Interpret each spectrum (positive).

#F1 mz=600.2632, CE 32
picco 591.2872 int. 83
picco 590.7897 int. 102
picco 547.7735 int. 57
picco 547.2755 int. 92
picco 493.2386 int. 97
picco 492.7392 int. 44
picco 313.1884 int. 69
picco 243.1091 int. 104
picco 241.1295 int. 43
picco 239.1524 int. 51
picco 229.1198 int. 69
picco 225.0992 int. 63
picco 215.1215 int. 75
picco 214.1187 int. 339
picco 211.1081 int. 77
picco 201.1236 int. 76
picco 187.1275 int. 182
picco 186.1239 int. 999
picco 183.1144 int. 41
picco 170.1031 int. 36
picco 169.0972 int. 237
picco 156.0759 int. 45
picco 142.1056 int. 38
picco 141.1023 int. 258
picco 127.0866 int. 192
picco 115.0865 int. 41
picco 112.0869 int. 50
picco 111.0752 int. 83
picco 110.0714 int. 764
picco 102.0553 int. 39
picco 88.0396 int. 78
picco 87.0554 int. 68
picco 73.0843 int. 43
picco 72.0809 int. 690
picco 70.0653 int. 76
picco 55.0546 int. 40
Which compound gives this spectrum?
Small ions: 169.0972 C8H13N2O2+, 141.1023 C7H13N2O+, 127.0866 C6H11N2O+, 112.0869 C5H10N3+, 110.0714 C5H8N3+, 88.0396 C3H6NO2+, 87.0554 C3H7N2O+, 72.0809 C4H10N+, 70.0653 C4H8N+. Often a marker: 110.0714 (histidine immonium); isomers are possible. The spectrum may be mixed. Observed at 4.9 min.

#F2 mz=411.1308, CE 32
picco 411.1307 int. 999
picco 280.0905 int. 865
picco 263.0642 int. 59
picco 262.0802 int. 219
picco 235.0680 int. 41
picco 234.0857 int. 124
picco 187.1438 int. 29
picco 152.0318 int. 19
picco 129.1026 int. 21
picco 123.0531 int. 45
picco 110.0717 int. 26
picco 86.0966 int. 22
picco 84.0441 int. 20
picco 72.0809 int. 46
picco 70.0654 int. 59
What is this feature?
Ion formula probably C15H24N4NaO6S+. Observed at 5.0 min.
Ranked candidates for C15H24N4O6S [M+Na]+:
- CSCCC(NC(=O)C(CCC(N)=O)NC(=O)C1CCC(=O)N1)C(=O)O (in silico): 16%
- other: 84%
Annotated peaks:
- 411.1307 precursor
- 280.0905 C10H15N3NaO5+
- 263.0642 C10H12N2NaO5+
- 262.0802 C10H13N3NaO4+
- 235.0680 C6H11N4O6+
- 234.0857 C9H13N3NaO3+
- 123.0531 C4H8N2NaO+
- 72.0809 C4H10N+
- 70.0654 C4H8N+

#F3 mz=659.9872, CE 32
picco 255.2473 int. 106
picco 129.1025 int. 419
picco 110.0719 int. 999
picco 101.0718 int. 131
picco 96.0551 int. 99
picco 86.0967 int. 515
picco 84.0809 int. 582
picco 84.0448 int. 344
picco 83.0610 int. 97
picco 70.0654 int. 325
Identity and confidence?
Small ions: 129.1025 C6H13N2O+, 96.0551 C4H6N3+, 86.0967 C5H12N+, 84.0809 C5H10N+, 84.0448 C4H6NO+, 83.0610 C4H7N2+, 70.0654 C4H8N+. Often a marker: 86.0967 (leucine or isoleucine immonium), 84.0809 (lysine or pipecolate immonium), 84.0448 (glutamate or glutamine fragment); isomers are possible. Observed at 4.9 min.

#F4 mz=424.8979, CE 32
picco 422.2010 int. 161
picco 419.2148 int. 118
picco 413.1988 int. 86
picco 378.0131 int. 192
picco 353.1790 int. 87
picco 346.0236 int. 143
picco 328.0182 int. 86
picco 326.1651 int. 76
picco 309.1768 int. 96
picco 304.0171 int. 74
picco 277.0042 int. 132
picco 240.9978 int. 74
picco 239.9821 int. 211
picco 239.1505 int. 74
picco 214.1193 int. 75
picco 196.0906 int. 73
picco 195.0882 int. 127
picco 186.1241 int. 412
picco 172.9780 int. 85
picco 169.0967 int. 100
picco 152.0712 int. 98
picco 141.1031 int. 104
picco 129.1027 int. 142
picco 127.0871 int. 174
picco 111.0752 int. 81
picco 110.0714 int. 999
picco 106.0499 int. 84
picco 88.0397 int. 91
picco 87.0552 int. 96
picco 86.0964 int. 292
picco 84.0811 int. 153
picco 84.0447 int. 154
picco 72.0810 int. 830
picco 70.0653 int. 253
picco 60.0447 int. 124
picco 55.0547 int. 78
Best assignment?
Small ions: 152.0712 C8H10NO2+, 129.1027 C6H13N2O+, 127.0871 C6H11N2O+, 110.0714 C5H8N3+, 106.0499 C3H8NO3+, 88.0397 C3H6NO2+, 87.0552 C3H7N2O+, 86.0964 C5H12N+, 84.0811 C5H10N+, 84.0447 C4H6NO+, 72.0810 C4H10N+, 70.0653 C4H8N+, 60.0447 C2H6NO+, 55.0547 C4H7+. Often a marker: 110.0714 (histidine immonium), 86.0964 (leucine or isoleucine immonium), 84.0811 (lysine or pipecolate immonium); isomers are possible. Observed at 5.0 min.

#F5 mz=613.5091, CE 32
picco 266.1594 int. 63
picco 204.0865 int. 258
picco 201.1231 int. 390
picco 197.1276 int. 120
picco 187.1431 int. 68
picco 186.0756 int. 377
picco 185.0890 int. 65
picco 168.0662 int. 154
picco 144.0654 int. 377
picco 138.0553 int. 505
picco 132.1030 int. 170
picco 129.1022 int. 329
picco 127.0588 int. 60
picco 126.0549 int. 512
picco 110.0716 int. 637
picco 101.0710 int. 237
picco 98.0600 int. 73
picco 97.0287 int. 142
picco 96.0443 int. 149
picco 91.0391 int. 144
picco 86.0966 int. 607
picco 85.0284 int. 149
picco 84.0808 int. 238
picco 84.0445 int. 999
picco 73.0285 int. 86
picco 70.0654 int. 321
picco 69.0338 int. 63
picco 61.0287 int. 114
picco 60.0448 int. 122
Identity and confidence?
Small ions: 168.0662 C8H10NO3+, 144.0654 C6H10NO3+, 138.0553 C7H8NO2+, 129.1022 C6H13N2O+, 126.0549 C6H8NO2+, 110.0716 C5H8N3+, 101.0710 C4H9N2O+, 98.0600 C5H8NO+, 97.0287 C5H5O2+, 96.0443 C5H6NO+, 91.0391 C3H7O3+, 86.0966 C5H12N+, 85.0284 C4H5O2+, 84.0808 C5H10N+, 84.0445 C4H6NO+, 73.0285 C3H5O2+, 70.0654 C4H8N+, 69.0338 C4H5O+, 61.0287 C2H5O2+, 60.0448 C2H6NO+. Often a marker: 110.0716 (histidine immonium), 86.0966 (leucine or isoleucine immonium), 84.0808 (lysine or pipecolate immonium); isomers are possible. The spectrum may be mixed. Observed at 5.0 min.

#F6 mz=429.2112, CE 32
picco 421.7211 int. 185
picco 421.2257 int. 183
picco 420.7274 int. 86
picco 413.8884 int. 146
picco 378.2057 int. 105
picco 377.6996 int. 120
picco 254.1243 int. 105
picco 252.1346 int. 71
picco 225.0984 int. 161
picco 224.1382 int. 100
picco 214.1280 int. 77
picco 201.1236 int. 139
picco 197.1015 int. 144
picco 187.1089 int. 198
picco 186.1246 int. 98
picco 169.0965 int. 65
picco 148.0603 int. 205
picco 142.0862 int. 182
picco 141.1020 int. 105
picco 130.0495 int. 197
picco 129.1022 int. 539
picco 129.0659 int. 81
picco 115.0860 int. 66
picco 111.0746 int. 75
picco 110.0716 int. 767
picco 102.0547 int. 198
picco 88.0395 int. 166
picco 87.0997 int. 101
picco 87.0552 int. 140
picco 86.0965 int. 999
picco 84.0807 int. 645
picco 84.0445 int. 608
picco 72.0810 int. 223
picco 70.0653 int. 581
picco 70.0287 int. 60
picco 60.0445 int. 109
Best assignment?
Small ions: 142.0862 C7H12NO2+, 141.1020 C7H13N2O+, 130.0495 C5H8NO3+, 129.1022 C6H13N2O+, 129.0659 C5H9N2O2+, 110.0716 C5H8N3+, 102.0547 C4H8NO2+, 88.0395 C3H6NO2+, 87.0552 C3H7N2O+, 86.0965 C5H12N+, 84.0807 C5H10N+, 84.0445 C4H6NO+, 72.0810 C4H10N+, 70.0653 C4H8N+, 70.0287 C3H4NO+, 60.0445 C2H6NO+. Often a marker: 110.0716 (histidine immonium), 86.0965 (leucine or isoleucine immonium), 84.0807 (lysine or pipecolate immonium); isomers are possible. Observed at 4.8 min.

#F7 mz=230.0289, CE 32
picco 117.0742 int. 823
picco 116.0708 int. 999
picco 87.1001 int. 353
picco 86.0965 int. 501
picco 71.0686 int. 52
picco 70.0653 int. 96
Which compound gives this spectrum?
Not annotated. The spectrum may be mixed. Observed at 4.9 min.

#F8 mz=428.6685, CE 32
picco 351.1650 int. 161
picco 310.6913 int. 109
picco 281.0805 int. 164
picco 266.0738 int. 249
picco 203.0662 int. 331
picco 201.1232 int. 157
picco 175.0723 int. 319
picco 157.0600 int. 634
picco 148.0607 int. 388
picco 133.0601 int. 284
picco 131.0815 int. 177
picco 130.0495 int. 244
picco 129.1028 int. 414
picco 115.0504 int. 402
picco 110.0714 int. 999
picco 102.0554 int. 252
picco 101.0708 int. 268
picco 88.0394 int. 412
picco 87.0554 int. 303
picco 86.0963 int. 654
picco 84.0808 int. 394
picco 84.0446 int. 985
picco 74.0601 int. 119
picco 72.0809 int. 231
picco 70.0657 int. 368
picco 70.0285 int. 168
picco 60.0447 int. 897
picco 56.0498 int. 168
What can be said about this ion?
Small ions: 148.0607 C5H10NO4+, 131.0815 C5H11N2O2+, 130.0495 C5H8NO3+, 129.1028 C6H13N2O+, 115.0504 C4H7N2O2+, 110.0714 C5H8N3+, 102.0554 C4H8NO2+, 101.0708 C4H9N2O+, 88.0394 C3H6NO2+, 87.0554 C3H7N2O+, 86.0963 C5H12N+, 84.0808 C5H10N+, 84.0446 C4H6NO+, 74.0601 C3H8NO+, 72.0809 C4H10N+, 70.0657 C4H8N+, 70.0285 C3H4NO+, 60.0447 C2H6NO+, 56.0498 C3H6N+. Often a marker: 110.0714 (histidine immonium), 86.0963 (leucine or isoleucine immonium), 84.0808 (lysine or pipecolate immonium); isomers are possible. Observed at 5.0 min.

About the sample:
Organism: Homo sapiens
Acquired on: Thermo Q Exactive HF-X Orbitrap
Study design: Pilot study testing the feasibility of untargeted metabolomics on human seminal plasma from a cohort on environmental effects on sperm and development. Samples are grouped by semen quality and live birth outcome, alongside NIST plasma reference material and pooled QC samples.
Material: seminal plasma
Birth outcome: Live birth
Clinical group: low semen quality
Sample: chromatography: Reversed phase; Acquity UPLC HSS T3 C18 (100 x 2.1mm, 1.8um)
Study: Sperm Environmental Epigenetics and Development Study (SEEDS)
